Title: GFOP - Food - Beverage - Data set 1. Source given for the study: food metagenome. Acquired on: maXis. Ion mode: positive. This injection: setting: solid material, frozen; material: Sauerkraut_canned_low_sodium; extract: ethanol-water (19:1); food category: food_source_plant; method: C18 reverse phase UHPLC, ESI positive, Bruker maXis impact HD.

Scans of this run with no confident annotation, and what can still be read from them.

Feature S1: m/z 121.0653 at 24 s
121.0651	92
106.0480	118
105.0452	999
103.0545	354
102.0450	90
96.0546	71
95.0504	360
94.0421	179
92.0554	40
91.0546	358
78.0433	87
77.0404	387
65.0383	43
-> Tentative composition C8H9O+. This ion alone may not settle the call. Some main peaks are unassigned, so the spectrum may be mixed.

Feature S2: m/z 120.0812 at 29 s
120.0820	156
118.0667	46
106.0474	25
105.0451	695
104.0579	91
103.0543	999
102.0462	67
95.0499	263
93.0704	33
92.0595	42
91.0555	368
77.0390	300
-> Ion formula C8H10N+; adduct and structure open. A better scan would help confirm this.

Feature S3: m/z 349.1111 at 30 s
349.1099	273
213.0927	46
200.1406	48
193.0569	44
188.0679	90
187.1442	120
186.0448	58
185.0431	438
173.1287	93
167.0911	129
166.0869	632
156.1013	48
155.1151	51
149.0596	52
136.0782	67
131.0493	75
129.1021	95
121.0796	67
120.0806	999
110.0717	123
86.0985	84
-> Low-mass fragments fit 120.0806 C8H10N+, 110.0717 C5H8N3+. Commonly read as 120.0806 (phenylalanine immonium), though other structures fit.
